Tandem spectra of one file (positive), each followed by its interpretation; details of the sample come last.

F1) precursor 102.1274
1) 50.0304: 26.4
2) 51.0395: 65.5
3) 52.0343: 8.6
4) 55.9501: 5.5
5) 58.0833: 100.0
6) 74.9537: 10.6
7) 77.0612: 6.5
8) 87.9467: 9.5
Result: Ion formula C6H16N+; adduct and structure open. Much of the strong signal is not assigned to this ion. RT 0.7 min.

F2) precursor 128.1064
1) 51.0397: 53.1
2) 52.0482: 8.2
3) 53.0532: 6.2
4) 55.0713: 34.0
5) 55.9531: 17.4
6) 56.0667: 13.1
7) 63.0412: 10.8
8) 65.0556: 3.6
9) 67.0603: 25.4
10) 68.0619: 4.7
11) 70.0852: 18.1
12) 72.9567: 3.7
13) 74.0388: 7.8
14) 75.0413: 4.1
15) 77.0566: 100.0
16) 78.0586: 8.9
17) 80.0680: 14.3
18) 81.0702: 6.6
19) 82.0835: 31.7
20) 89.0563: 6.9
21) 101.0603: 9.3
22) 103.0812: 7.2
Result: Tentative composition C7H14NO+. A better scan would help confirm this. Much of the strong signal is not assigned to this ion. RT 0.7 min.

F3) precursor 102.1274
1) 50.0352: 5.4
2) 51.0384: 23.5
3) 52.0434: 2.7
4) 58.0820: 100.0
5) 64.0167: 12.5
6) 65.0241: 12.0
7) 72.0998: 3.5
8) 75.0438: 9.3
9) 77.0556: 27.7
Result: Tentative composition C6H16N+. Much of the strong signal is not assigned to this ion. RT 0.7 min.

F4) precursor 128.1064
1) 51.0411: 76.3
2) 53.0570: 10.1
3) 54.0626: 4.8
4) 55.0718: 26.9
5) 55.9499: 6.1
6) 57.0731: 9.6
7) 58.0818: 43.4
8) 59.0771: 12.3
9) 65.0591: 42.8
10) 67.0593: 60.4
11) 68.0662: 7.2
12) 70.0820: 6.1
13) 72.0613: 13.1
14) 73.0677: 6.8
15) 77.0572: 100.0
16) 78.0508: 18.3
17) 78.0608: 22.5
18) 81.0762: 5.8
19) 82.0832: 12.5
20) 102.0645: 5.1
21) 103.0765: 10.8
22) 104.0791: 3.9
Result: Tentative composition C7H14NO+. Much of the strong signal is not assigned to this ion. RT 0.7 min.

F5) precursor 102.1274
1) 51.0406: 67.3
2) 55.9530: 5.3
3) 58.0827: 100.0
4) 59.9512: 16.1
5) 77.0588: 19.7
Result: Tentative composition C6H16N+. Much of the strong signal is not assigned to this ion. RT 0.7 min.

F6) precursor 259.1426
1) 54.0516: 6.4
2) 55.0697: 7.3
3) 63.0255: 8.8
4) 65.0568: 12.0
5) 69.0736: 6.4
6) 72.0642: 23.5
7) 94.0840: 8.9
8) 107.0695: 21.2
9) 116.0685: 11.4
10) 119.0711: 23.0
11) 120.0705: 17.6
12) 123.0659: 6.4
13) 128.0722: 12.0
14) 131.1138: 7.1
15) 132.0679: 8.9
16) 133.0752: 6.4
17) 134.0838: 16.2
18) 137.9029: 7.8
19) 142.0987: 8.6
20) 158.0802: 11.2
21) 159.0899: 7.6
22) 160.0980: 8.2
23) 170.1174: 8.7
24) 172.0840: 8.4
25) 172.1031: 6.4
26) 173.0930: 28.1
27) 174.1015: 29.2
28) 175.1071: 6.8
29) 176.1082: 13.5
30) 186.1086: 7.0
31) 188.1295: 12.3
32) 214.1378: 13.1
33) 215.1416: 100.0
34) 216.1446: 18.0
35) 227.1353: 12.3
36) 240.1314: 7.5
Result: Small ions: 107.0695 C4H11O3+. Candidate ion formulas, none certain: C15H19N2O2+, score 0.21. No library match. RT 0.7 min.

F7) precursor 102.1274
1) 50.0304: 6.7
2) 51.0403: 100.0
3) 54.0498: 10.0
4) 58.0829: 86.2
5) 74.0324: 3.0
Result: Tentative composition C6H16N+. Much of the strong signal is not assigned to this ion. RT 0.7 min.

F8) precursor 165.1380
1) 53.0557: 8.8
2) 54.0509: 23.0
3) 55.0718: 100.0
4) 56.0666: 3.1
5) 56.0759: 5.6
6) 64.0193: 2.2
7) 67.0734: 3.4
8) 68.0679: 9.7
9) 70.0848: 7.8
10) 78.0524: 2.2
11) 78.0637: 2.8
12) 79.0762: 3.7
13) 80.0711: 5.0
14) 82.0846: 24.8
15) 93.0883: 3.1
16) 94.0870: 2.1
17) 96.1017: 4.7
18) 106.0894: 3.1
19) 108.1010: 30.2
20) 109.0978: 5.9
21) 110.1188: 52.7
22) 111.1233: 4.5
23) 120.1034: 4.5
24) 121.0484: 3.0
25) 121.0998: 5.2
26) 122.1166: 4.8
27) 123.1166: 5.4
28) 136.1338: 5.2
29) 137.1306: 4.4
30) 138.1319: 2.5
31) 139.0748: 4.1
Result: Tentative composition C10H17N2+. A better scan would help confirm this. Much of the strong signal is not assigned to this ion. RT 0.8 min.

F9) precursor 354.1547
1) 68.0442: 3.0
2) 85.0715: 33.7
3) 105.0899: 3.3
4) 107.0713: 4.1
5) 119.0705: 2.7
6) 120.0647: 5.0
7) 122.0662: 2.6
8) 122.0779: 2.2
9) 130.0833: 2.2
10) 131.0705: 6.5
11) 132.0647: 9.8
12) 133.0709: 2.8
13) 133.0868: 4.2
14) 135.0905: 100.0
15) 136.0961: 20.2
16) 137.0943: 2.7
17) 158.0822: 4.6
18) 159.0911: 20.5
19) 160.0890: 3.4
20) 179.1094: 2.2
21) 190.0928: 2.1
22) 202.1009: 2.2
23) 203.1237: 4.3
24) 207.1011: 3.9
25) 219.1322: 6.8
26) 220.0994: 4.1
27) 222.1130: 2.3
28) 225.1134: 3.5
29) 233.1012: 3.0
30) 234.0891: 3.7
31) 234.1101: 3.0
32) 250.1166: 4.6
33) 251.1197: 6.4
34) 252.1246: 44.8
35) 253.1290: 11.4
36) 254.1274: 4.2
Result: Small ions: 132.0647 C5H10NO3+, 120.0647 C4H10NO3+. No confident formula. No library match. RT 0.8 min.

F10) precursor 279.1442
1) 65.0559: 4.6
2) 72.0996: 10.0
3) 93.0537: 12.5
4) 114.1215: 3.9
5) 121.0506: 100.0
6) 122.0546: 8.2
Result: Tentative composition C13H19N4O3+. RT 0.8 min.
Annotated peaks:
93.0537 = C3H9O3+
121.0506 = C5H5N4+

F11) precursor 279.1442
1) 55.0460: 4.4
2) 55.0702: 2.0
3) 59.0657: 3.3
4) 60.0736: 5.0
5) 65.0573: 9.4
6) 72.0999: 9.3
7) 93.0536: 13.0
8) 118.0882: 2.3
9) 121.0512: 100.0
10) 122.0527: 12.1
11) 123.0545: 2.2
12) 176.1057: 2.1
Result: Tentative composition C13H19N4O3+. RT 0.8 min.
Annotated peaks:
93.0536 = C3H9O3+
121.0512 = C5H5N4+

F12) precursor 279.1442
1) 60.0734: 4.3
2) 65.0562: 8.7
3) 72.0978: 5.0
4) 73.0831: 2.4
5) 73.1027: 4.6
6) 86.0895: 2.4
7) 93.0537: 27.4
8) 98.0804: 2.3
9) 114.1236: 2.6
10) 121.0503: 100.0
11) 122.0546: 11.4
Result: Tentative composition C13H19N4O3+. RT 0.8 min.
Annotated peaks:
93.0537 = C3H9O3+
121.0503 = C5H5N4+

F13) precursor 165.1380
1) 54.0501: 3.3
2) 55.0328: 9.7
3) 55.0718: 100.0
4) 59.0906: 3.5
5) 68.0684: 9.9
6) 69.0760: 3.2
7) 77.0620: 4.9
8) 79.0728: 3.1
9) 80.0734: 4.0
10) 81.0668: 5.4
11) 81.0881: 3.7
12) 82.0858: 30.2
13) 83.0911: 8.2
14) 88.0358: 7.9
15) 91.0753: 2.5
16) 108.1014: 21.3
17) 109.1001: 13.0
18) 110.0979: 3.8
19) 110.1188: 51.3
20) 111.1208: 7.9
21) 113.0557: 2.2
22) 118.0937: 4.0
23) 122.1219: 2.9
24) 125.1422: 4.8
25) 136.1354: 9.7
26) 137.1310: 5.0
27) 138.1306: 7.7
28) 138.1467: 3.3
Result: Tentative composition C10H17N2+. A better scan would help confirm this. Much of the strong signal is not assigned to this ion. RT 0.8 min.

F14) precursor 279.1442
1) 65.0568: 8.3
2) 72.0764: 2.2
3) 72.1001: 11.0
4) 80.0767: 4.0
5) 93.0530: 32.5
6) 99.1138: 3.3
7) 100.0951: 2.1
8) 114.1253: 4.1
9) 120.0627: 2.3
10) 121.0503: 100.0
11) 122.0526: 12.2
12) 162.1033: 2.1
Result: Tentative composition C13H19N4O3+. RT 0.8 min.
Annotated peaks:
121.0503 = C5H5N4+

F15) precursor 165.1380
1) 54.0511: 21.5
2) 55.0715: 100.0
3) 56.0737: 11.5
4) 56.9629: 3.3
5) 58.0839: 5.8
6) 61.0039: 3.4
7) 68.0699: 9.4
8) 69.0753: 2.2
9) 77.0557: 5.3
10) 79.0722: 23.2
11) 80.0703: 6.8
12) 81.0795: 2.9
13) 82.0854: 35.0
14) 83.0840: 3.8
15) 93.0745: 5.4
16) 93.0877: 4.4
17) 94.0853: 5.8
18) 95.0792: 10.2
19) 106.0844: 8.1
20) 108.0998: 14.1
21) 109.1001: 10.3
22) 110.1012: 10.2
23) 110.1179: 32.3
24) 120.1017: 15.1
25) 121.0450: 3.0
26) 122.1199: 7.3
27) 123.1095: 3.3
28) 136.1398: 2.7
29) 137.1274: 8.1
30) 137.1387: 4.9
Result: Tentative composition C10H17N2+. A better scan would help confirm this. Much of the strong signal is not assigned to this ion. RT 0.8 min.

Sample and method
Species named by the depositors: Marine sponges, algae and tunicates
Study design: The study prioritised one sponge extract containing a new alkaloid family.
Run details: method: UPLC-QTOF MS/MS, Agilent 6545; extract: n-BuOH partition of EtOH extract; material: marine sponge n-BuOH extract
Study: Marine Specimens Lab
Accession: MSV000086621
